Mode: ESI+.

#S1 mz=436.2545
{"mz": [79.054, 81.070, 83.049, 85.065, 93.070, 95.049, 95.086, 97.065, 99.044, 101.060, 109.065, 109.101, 111.080, 113.060, 115.076, 119.086, 121.101, 123.080, 131.071, 131.085, 137.060, 137.096, 141.091, 157.086, 179.107, 387.179, 401.193, 419.203], "intensity": [144, 131, 140, 95, 110, 133, 232, 856, 999, 255, 225, 140, 351, 435, 273, 98, 181, 382, 105, 107, 218, 135, 115, 117, 98, 137, 91, 102], "ann": ["C6H7+", "C6H9+", "C5H7O+", "C5H9O+", "C7H9+", "C6H7O+", "C7H11+", "C6H9O+", "C5H7O2+", "C5H9O2+", "C7H9O+", "C8H13+", "C7H11O+", "C6H9O2+", "C6H11O2+", "C9H11+", "C9H13+", "", "C6H11O3+", "C10H11+", "C8H9O2+", "C9H13O+", "C8H13O2+", "C8H13O3+", "C11H15O2+", "", "", ""]}
Annotation: Likely formula C20H34O9 ([M+NH4]+, ion C20H38NO9+). RT = 555 s

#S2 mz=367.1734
{"mz": [93.070, 95.086, 97.065, 107.086, 109.065, 121.063, 121.101, 123.042, 123.081, 135.080, 137.057, 153.091, 163.074, 164.082, 165.053, 177.090, 179.069, 181.085, 193.084, 195.100, 235.094, 235.131, 237.110, 293.136, 309.133, 309.168, 331.190, 367.173], "intensity": [48, 51, 83, 63, 55, 337, 50, 999, 121, 42, 484, 42, 66, 93, 84, 51, 231, 67, 122, 67, 47, 62, 779, 84, 44, 53, 48, 405], "ann": ["C7H9+", "C7H11+", "C6H9O+", "C8H11+", "C7H9O+", "C6H10NaO+", "C9H13+", "C5H8NaO2+", "", "C9H11O+", "C6H10NaO2+", "C9H13O2+", "C8H12NaO2+", "", "C7H10NaO3+", "C9H14NaO2+ loss of C8H14O5", "C8H12NaO3+ loss of C9H16O4", "C8H14NaO3+ loss of C9H14O4", "C9H14NaO3+ loss of C8H14O4", "C9H16NaO3+ loss of C8H12O4", "C11H16NaO4+ loss of C6H12O3", "C12H20NaO3+ loss of C5H8O4", "C11H18NaO4+ loss of C6H10O3", "C14H22NaO5+ loss of C3H6O2", "", "C15H26NaO5+ loss of C2H2O2", "", "precursor"]}
Annotation: Likely formula C17H28O7 ([M+Na]+, ion C17H28NaO7+). RT = 564 s

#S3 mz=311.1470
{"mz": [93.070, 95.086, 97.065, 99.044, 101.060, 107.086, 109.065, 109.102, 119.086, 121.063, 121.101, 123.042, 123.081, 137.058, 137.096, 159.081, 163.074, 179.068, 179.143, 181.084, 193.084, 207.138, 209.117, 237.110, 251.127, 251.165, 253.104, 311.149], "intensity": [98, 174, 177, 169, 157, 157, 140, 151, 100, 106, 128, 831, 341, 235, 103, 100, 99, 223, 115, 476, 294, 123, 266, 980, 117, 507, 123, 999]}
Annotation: Small ions: 137.096 C9H13O+, 121.101 C9H13+, 119.086 C9H11+, 109.102 C8H13+, 109.065 C7H9O+, 107.086 C8H11+, 101.060 C5H9O2+, 99.044 C5H7O2+, 97.065 C6H9O+, 95.086 C7H11+, 93.070 C7H9+. No confident formula. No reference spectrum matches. RT = 559 s

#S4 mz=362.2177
{"mz": [79.055, 81.070, 83.049, 85.065, 93.070, 95.049, 95.086, 97.065, 99.044, 101.060, 107.086, 109.065, 109.101, 111.081, 113.060, 115.075, 121.101, 123.081, 125.060, 125.096, 131.070, 137.096, 141.091, 153.091, 155.107, 157.087, 169.086, 345.169], "intensity": [108, 111, 80, 248, 133, 163, 199, 999, 926, 464, 84, 119, 102, 350, 385, 248, 82, 321, 79, 84, 168, 154, 82, 82, 227, 107, 82, 92], "ann": ["C6H7+", "C6H9+", "C5H7O+", "C5H9O+", "C7H9+", "C6H7O+", "C7H11+", "C6H9O+", "C5H7O2+", "C5H9O2+", "C8H11+", "C7H9O+", "C8H13+", "C7H11O+", "C6H9O2+", "C6H11O2+", "C9H13+", "", "C7H9O2+", "C8H13O+", "C6H11O3+", "C9H13O+", "C8H13O2+", "C9H13O2+", "C9H15O2+", "C8H13O3+", "C9H13O3+ loss of C8H19NO4", ""]}
Annotation: Likely formula C17H28O7 ([M+NH4]+, ion C17H32NO7+). RT = 558 s

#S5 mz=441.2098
{"mz": [95.049, 95.086, 97.065, 107.086, 109.101, 113.059, 119.086, 121.063, 121.101, 123.042, 123.080, 137.058, 139.074, 163.073, 165.053, 177.090, 179.069, 181.084, 193.084, 195.100, 197.078, 209.079, 235.130, 237.110, 251.125, 253.105, 253.141, 311.146], "intensity": [61, 71, 77, 68, 71, 57, 64, 140, 57, 999, 95, 351, 49, 79, 65, 71, 148, 127, 130, 99, 138, 73, 107, 382, 294, 73, 62, 228], "ann": ["C6H7O+", "C7H11+", "C6H9O+", "C8H11+", "C8H13+", "C6H9O2+", "C9H11+", "C6H10NaO+", "C9H13+", "C5H8NaO2+", "", "C6H10NaO2+", "", "C8H12NaO2+", "C7H10NaO3+", "C9H14NaO2+", "C8H12NaO3+", "C8H14NaO3+", "C9H14NaO3+", "C9H16NaO3+", "C8H14NaO4+", "C9H14NaO4+", "C12H20NaO3+", "C11H18NaO4+", "C12H20NaO4+ loss of C8H14O5", "C11H18NaO5+ loss of C9H16O4", "C12H22NaO4+ loss of C8H12O5", "C14H24NaO6+ loss of C6H10O3"]}
Annotation: Likely formula C20H34O9 ([M+Na]+, ion C20H34NaO9+). RT = 564 s

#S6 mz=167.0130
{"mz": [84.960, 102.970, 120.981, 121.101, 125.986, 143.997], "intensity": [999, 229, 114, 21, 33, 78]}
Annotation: Reads as inorganic or metal-containing ion. RT = 554 s

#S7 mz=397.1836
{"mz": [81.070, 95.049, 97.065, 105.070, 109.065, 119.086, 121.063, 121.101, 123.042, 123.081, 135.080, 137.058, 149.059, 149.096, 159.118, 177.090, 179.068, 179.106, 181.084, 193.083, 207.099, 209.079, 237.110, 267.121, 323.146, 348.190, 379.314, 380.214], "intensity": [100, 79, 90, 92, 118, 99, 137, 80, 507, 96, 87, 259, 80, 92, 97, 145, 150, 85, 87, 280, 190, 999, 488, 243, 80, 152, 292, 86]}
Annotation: Small ions: 149.096 C10H13O+, 135.080 C9H11O+, 121.101 C9H13+, 119.086 C9H11+, 109.065 C7H9O+, 105.070 C8H9+, 97.065 C6H9O+, 95.049 C6H7O+, 81.070 C6H9+. Candidate ion formulas, none certain: C18H30NaO8+ (score 0.26, explains 82%). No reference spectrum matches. RT = 560 s

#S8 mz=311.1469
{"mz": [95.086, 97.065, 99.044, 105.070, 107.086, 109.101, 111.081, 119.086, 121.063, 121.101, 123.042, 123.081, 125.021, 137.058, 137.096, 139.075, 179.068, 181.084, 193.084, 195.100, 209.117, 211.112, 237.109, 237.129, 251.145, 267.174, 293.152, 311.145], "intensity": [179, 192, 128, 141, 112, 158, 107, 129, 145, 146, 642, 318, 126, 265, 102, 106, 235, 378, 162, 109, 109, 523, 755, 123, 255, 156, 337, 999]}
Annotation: Small ions: 137.096 C9H13O+, 121.101 C9H13+, 119.086 C9H11+, 111.081 C7H11O+, 109.101 C8H13+, 107.086 C8H11+, 105.070 C8H9+, 99.044 C5H7O2+, 97.065 C6H9O+, 95.086 C7H11+. No confident formula. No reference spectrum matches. RT = 566 s

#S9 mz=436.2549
{"mz": [79.055, 81.070, 83.049, 85.065, 93.070, 95.049, 95.086, 97.065, 99.044, 99.081, 101.060, 107.086, 109.065, 109.101, 111.081, 113.060, 115.075, 119.086, 121.101, 123.080, 125.060, 131.070, 137.096, 139.075, 141.091, 387.181, 401.237, 419.207], "intensity": [86, 124, 98, 110, 171, 175, 238, 821, 999, 101, 359, 102, 213, 129, 299, 520, 186, 83, 158, 447, 90, 121, 145, 93, 110, 116, 90, 102], "ann": ["C6H7+", "C6H9+", "C5H7O+", "C5H9O+", "C7H9+", "C6H7O+", "C7H11+", "C6H9O+", "C5H7O2+", "C6H11O+", "C5H9O2+", "C8H11+", "C7H9O+", "C8H13+", "C7H11O+", "C6H9O2+", "C6H11O2+", "C9H11+", "C9H13+", "", "C7H9O2+", "C6H11O3+", "C9H13O+", "C8H11O2+", "C8H13O2+", "", "", ""]}
Annotation: Likely formula C20H34O9 ([M+NH4]+, ion C20H38NO9+). RT = 561 s

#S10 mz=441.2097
{"mz": [95.086, 97.065, 107.086, 109.065, 111.081, 121.063, 123.042, 123.080, 125.021, 137.057, 137.096, 165.053, 177.089, 179.068, 181.084, 193.084, 195.099, 197.079, 209.078, 219.099, 223.094, 235.131, 237.110, 251.125, 253.105, 267.120, 293.138, 311.147], "intensity": [75, 68, 59, 65, 66, 114, 999, 160, 57, 400, 76, 106, 110, 230, 108, 179, 154, 166, 99, 71, 91, 86, 330, 293, 115, 67, 62, 195], "ann": ["C7H11+", "C6H9O+", "C8H11+", "C7H9O+", "C7H11O+", "C6H10NaO+", "C5H8NaO2+", "", "C4H6NaO3+", "C6H10NaO2+", "C9H13O+", "C7H10NaO3+", "C9H14NaO2+", "C8H12NaO3+", "C8H14NaO3+", "C9H14NaO3+", "C9H16NaO3+", "C8H14NaO4+", "C9H14NaO4+", "C11H16NaO3+", "C10H16NaO4+", "C12H20NaO3+", "C11H18NaO4+", "C12H20NaO4+ loss of C8H14O5", "C11H18NaO5+ loss of C9H16O4", "C12H20NaO5+ loss of C8H14O4", "", "C14H24NaO6+ loss of C6H10O3"]}
Annotation: Likely formula C20H34O9 ([M+Na]+, ion C20H34NaO9+). RT = 557 s

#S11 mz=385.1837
{"mz": [95.086, 97.065, 99.044, 101.060, 107.086, 109.065, 109.101, 111.081, 113.060, 121.063, 121.101, 123.042, 123.081, 137.057, 137.096, 139.075, 145.101, 177.089, 179.068, 179.106, 181.084, 193.084, 197.079, 211.094, 237.110, 255.121, 311.146, 367.188], "intensity": [105, 204, 133, 129, 113, 86, 101, 82, 167, 100, 103, 999, 255, 405, 90, 132, 92, 148, 182, 88, 166, 150, 489, 82, 704, 184, 363, 111], "ann": ["C7H11+", "C6H9O+", "C5H7O2+", "C5H9O2+", "C8H11+", "C7H9O+", "C8H13+", "C7H11O+", "C6H9O2+", "C6H10NaO+", "C9H13+", "C5H8NaO2+", "", "C6H10NaO2+", "C9H13O+", "C8H11O2+", "C11H13+", "C9H14NaO2+", "C8H12NaO3+", "C11H15O2+", "C8H14NaO3+", "C9H14NaO3+ loss of C8H16O5", "C8H14NaO4+ loss of C9H16O4", "C9H16NaO4+ loss of C8H14O4", "C11H18NaO4+ loss of C6H12O4", "C11H20NaO5+ loss of C6H10O3", "C14H24NaO6+ loss of C3H6O2", ""]}
Annotation: Best ion formula, uncertain: C17H30NaO8+. RT = 558 s

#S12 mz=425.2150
{"mz": [93.070, 95.049, 95.086, 97.065, 107.086, 109.101, 121.064, 121.101, 123.042, 123.080, 137.058, 137.096, 163.075, 177.089, 179.068, 179.105, 181.084, 193.083, 195.100, 197.078, 209.079, 211.094, 223.094, 235.131, 237.110, 253.105, 295.150, 351.178], "intensity": [142, 92, 132, 114, 103, 114, 115, 165, 999, 201, 396, 95, 110, 120, 281, 114, 331, 286, 195, 111, 89, 113, 128, 95, 853, 112, 241, 95], "ann": ["C7H9+", "C6H7O+", "C7H11+", "C6H9O+", "C8H11+", "C8H13+", "", "C9H13+", "C5H8NaO2+", "", "C6H10NaO2+", "C9H13O+", "C10H11O2+", "C9H14NaO2+", "C8H12NaO3+", "C9H16NaO2+", "C8H14NaO3+", "C9H14NaO3+", "C9H16NaO3+", "C8H14NaO4+", "C9H14NaO4+", "C9H16NaO4+", "C10H16NaO4+", "C12H20NaO3+ loss of C8H14O5", "C11H18NaO4+ loss of C9H16O4", "C11H18NaO5+ loss of C9H16O3", "", "C17H28NaO6+ loss of C3H6O2"]}
Annotation: Likely formula C20H34O8 ([M+Na]+, ion C20H34NaO8+). RT = 556 s

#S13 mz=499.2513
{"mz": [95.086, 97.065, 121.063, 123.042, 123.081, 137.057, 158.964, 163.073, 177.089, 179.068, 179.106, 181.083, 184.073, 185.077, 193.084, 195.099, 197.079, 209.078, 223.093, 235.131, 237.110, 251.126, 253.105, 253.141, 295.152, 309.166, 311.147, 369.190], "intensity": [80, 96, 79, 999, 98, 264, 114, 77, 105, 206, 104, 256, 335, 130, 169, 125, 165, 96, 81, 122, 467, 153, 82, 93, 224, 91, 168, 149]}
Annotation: Small ions: 97.065 C6H9O+, 95.086 C7H11+. No confident formula. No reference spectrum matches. RT = 559 s

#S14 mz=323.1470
{"mz": [95.086, 97.065, 107.086, 109.065, 109.101, 111.081, 121.101, 123.042, 123.081, 137.058, 137.097, 155.107, 159.117, 177.090, 179.070, 193.084, 193.159, 209.079, 235.131, 245.153, 251.127, 263.127, 265.105, 277.143, 291.160, 305.175, 306.243, 323.147], "intensity": [53, 53, 36, 37, 39, 36, 42, 82, 56, 42, 40, 38, 35, 67, 47, 65, 34, 63, 114, 35, 34, 47, 243, 32, 48, 59, 71, 999], "ann": ["C7H11+", "C6H9O+", "C8H11+", "C7H9O+", "C8H13+", "C7H11O+", "C9H13+", "C5H8NaO2+", "", "C6H10NaO2+ loss of C9H14O4", "C9H13O+ loss of C6H11NaO5", "C9H15O2+ loss of C6H9NaO4", "C12H15+ loss of C3H9NaO6", "C9H14NaO2+ loss of C6H10O4", "C10H11O3+ loss of C5H13NaO3", "C9H14NaO3+ loss of C6H10O3", "C13H21O+ loss of C2H3NaO5", "C9H14NaO4+ loss of C6H10O2", "C12H20NaO3+ loss of C3H4O3", "", "", "C13H20NaO4+ loss of C2H4O2", "C12H18NaO5+ loss of C3H6O", "", "", "", "", "precursor"]}
Annotation: Best ion formula, uncertain: C15H24NaO6+. RT = 565 s

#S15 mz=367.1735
{"mz": [95.086, 97.065, 109.065, 111.080, 113.060, 119.085, 121.063, 121.101, 123.042, 123.080, 125.021, 135.080, 137.057, 137.096, 149.096, 163.074, 165.052, 177.090, 179.068, 181.084, 193.083, 195.100, 209.078, 237.110, 293.135, 331.152, 331.188, 367.173], "intensity": [106, 102, 103, 93, 79, 85, 108, 96, 999, 195, 82, 90, 640, 76, 75, 75, 82, 157, 268, 126, 148, 128, 87, 758, 141, 83, 806, 671], "ann": ["C7H11+", "C6H9O+", "C7H9O+", "C7H11O+", "C6H9O2+", "C9H11+", "C6H10NaO+", "C9H13+", "C5H8NaO2+", "", "C4H6NaO3+", "C9H11O+", "C6H10NaO2+", "C9H13O+", "C10H13O+", "C8H12NaO2+", "C7H10NaO3+", "", "C8H12NaO3+ loss of C9H16O4", "C8H14NaO3+ loss of C9H14O4", "C9H14NaO3+ loss of C8H14O4", "C9H16NaO3+ loss of C8H12O4", "C9H14NaO4+ loss of C8H14O3", "C11H18NaO4+ loss of C6H10O3", "C14H22NaO5+ loss of C3H6O2", "", "", "precursor"]}
Annotation: Best ion formula, uncertain: C17H28NaO7+. RT = 558 s

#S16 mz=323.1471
{"mz": [95.086, 97.065, 99.044, 107.086, 119.086, 121.101, 123.042, 123.081, 133.101, 135.081, 137.058, 143.086, 145.101, 157.102, 159.117, 171.117, 173.133, 175.112, 177.089, 185.132, 193.084, 209.078, 235.131, 265.105, 269.190, 287.201, 305.210, 323.147], "intensity": [45, 55, 52, 55, 51, 47, 90, 49, 48, 41, 43, 44, 45, 52, 216, 61, 41, 43, 57, 73, 63, 67, 133, 251, 66, 90, 52, 999], "ann": ["C7H11+", "C6H9O+", "C5H7O2+", "C8H11+", "C9H11+", "C9H13+", "C5H8NaO2+", "", "C10H13+ loss of C5H11NaO6", "C9H11O+ loss of C6H13NaO5", "C6H10NaO2+ loss of C9H14O4", "C11H11+ loss of C4H13NaO6", "C11H13+ loss of C4H11NaO6", "C12H13+ loss of C3H11NaO6", "C12H15+ loss of C3H9NaO6", "C13H15+ loss of C2H9NaO6", "C13H17+ loss of C2H7NaO6", "C12H15O+ loss of C3H9NaO5", "C9H14NaO2+ loss of C6H10O4", "C14H17+ loss of CH7NaO6", "C9H14NaO3+ loss of C6H10O3", "C9H14NaO4+ loss of C6H10O2", "C12H20NaO3+ loss of C3H4O3", "C12H18NaO5+ loss of C3H6O", "", "", "", "precursor"]}
Annotation: Best ion formula, uncertain: C15H24NaO6+. RT = 560 s

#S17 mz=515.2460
{"mz": [95.085, 97.065, 109.065, 121.063, 121.101, 123.042, 123.081, 133.065, 133.101, 137.057, 165.052, 177.090, 179.068, 181.084, 193.083, 195.100, 197.079, 211.095, 235.130, 237.109, 251.125, 253.104, 291.154, 311.148, 325.162, 327.143, 385.183, 515.240], "intensity": [75, 87, 57, 58, 65, 999, 155, 62, 57, 419, 114, 61, 167, 210, 116, 113, 237, 107, 60, 430, 64, 107, 57, 124, 133, 61, 88, 391], "ann": ["C7H11+", "C6H9O+", "C7H9O+", "C6H10NaO+", "C9H13+", "C5H8NaO2+", "", "C9H9O+", "C10H13+", "C6H10NaO2+", "C7H10NaO3+", "", "C8H12NaO3+", "C8H14NaO3+", "C9H14NaO3+", "C9H16NaO3+", "C8H14NaO4+", "C9H16NaO4+", "C12H20NaO3+", "C11H18NaO4+", "C12H20NaO4+", "C11H18NaO5+", "", "C14H24NaO6+", "C15H26NaO6+ loss of C8H14O5", "C16H23O7+ loss of C7H17NaO4", "C17H30NaO8+ loss of C6H10O3", ""]}
Annotation: Likely formula C23H40O11 ([M+Na]+, ion C23H40NaO11+). RT = 559 s

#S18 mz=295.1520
{"mz": [90.977, 93.070, 95.086, 97.065, 99.044, 105.070, 107.086, 109.065, 109.102, 119.086, 121.101, 123.042, 123.081, 131.086, 133.102, 137.096, 149.024, 149.096, 158.964, 179.068, 181.084, 195.099, 203.107, 207.100, 221.116, 235.131, 237.110, 295.152], "intensity": [461, 77, 108, 80, 89, 130, 260, 152, 99, 92, 113, 340, 192, 203, 83, 98, 591, 214, 192, 336, 83, 345, 84, 103, 80, 90, 861, 999], "ann": ["", "C7H9+", "C7H11+", "C6H9O+ loss of C8H15NaO4", "C5H7O2+ loss of C9H17NaO3", "C8H9+ loss of C6H15NaO5", "C8H11+ loss of C6H13NaO5", "C7H9O+ loss of C7H15NaO4", "C8H13+ loss of C6H11NaO5", "C9H11+ loss of C5H13NaO5", "C9H13+ loss of C5H11NaO5", "C5H8NaO2+ loss of C9H16O3", "", "C10H11+ loss of C4H13NaO5", "C10H13+ loss of C4H11NaO5", "C9H13O+ loss of C5H11NaO4", "", "C10H13O+ loss of C4H11NaO4", "", "C8H12NaO3+ loss of C6H12O2", "C8H14NaO3+ loss of C6H10O2", "C9H16NaO3+ loss of C5H8O2", "C13H15O2+ loss of CH9NaO3", "C10H16NaO3+ loss of C4H8O2", "", "C12H20NaO3+ loss of C2H4O2", "C11H18NaO4+ loss of C3H6O", "precursor"]}
Annotation: Best ion formula, uncertain: C14H24NaO5+. RT = 558 s

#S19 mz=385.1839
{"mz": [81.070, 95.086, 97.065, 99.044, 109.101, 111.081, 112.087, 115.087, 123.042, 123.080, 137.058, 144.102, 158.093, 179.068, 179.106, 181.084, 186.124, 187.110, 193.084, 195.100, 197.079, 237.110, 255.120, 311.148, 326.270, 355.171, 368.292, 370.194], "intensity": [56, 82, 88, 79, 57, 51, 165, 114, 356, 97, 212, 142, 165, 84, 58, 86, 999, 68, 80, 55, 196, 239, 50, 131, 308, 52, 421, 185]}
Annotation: Best ion formula, uncertain: C17H30NaO8+. Another ion of the same compound would help confirm this. RT = 565 s

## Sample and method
Source given for the study: environmental samples
Mass spectrometer: Q Exactive
Sample: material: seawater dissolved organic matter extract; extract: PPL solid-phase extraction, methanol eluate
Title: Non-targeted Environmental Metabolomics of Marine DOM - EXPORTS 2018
